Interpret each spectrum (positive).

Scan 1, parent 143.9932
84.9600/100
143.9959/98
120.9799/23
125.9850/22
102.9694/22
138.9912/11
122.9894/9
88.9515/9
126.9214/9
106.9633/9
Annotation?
Likely inorganic or metal-containing ion. Retention time: 10.0 min.

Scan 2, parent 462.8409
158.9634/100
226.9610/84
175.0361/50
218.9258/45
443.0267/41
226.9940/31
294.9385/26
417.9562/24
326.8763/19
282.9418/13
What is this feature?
Likely inorganic or metal-containing ion. A better scan would help confirm this. Retention time: 9.9 min.

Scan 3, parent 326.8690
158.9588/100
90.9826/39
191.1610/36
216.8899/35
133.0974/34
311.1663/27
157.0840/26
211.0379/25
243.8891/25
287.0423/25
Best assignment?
Likely inorganic or metal-containing ion. A better scan would help confirm this. Retention time: 9.2 min.

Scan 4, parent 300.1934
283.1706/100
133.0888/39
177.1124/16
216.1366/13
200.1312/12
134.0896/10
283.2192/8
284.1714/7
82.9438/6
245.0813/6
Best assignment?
Best ion formula, uncertain: C19H26NO2+. Retention time: 9.6 min.
Fragment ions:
216.1366 C14H18NO+ (C5H8O lost)
283.1706 C19H23O2+ (NH3 lost)

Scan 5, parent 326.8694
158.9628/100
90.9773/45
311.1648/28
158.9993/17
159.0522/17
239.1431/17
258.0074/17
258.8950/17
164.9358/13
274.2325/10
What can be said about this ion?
Likely inorganic or metal-containing ion. A better scan would help confirm this. Retention time: 9.8 min.

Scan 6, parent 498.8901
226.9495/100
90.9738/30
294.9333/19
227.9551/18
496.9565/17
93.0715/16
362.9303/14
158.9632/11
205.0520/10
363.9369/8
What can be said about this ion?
Likely inorganic or metal-containing ion. Retention time: 9.9 min.

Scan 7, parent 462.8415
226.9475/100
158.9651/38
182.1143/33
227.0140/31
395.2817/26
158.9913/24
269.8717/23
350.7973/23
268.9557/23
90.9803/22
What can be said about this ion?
Likely inorganic or metal-containing ion. A better scan would help confirm this. Retention time: 9.8 min.

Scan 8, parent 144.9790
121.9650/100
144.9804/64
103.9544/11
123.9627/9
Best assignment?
Likely inorganic or metal-containing ion. Retention time: 9.1 min.

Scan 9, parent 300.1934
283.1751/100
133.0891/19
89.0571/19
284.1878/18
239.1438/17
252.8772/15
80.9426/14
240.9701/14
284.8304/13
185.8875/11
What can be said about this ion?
Best ion formula, uncertain: C19H26NO2+. A better scan would help confirm this. Some main peaks are unassigned, so the spectrum may be mixed. Retention time: 9.1 min.

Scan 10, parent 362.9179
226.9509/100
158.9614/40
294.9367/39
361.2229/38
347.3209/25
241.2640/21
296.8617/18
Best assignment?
Likely inorganic or metal-containing ion. A better scan would help confirm this. Retention time: 9.8 min.

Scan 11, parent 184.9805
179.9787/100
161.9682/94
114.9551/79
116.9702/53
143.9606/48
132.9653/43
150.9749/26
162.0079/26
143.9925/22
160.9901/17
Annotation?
Likely inorganic or metal-containing ion. Retention time: 10.0 min.

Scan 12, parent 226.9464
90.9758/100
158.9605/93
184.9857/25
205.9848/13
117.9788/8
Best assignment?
Likely inorganic or metal-containing ion. A better scan would help confirm this. Retention time: 9.7 min.

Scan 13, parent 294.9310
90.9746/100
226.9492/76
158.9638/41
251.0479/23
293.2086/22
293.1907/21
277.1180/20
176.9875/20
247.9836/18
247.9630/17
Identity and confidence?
Likely inorganic or metal-containing ion. Retention time: 9.7 min.

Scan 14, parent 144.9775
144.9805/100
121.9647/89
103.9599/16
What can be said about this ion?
Likely inorganic or metal-containing ion. Retention time: 9.7 min.

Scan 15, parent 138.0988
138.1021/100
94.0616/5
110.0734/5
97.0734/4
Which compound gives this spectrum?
Likely inorganic or metal-containing ion. A better scan would help confirm this. Retention time: 9.9 min.

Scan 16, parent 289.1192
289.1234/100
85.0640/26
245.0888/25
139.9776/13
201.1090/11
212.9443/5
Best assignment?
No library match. Formula candidates: C11H23NaO5P+, score 0.14. Retention time: 9.4 min.

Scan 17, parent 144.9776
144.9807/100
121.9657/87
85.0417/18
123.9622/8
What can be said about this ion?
Likely inorganic or metal-containing ion. Retention time: 9.1 min.

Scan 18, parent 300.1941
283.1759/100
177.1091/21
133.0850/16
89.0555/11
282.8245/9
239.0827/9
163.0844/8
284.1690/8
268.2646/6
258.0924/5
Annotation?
Best ion formula, uncertain: C19H26NO2+. A better scan would help confirm this. Some main peaks are unassigned, so the spectrum may be mixed. Retention time: 9.1 min.

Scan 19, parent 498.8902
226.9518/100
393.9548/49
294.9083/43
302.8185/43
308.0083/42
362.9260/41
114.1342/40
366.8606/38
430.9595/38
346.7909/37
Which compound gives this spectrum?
Likely inorganic or metal-containing ion. A better scan would help confirm this. Retention time: 9.9 min.

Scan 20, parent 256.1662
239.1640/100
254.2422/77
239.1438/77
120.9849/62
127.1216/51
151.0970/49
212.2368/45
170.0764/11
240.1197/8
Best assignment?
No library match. No confident formula. Neutral losses: C5H7NO3 to 127.1216. By mass alone: 127.1216 C7H15N2+. Retention time: 9.9 min.

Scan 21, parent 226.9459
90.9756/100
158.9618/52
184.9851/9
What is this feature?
Likely inorganic or metal-containing ion. A better scan would help confirm this. Retention time: 9.7 min.

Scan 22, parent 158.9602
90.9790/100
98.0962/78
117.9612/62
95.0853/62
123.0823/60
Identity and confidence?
Likely inorganic or metal-containing ion. A better scan would help confirm this. Retention time: 9.2 min.

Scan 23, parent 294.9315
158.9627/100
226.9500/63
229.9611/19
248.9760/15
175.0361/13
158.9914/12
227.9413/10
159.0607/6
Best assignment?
Likely inorganic or metal-containing ion. A better scan would help confirm this. Retention time: 9.8 min.

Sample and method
Species: Homo sapiens
MS platform: maXis
Preparation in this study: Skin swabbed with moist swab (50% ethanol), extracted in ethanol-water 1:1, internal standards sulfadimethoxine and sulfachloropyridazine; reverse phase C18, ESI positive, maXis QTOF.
Sample metadata: material: facial skin swab; extract: ethanol-water 1:1; method: C18 reverse phase, ESI positive, maXis; clinical group: healthy
Dataset: Shiseido skin samples
Keywords: skin, beauty products
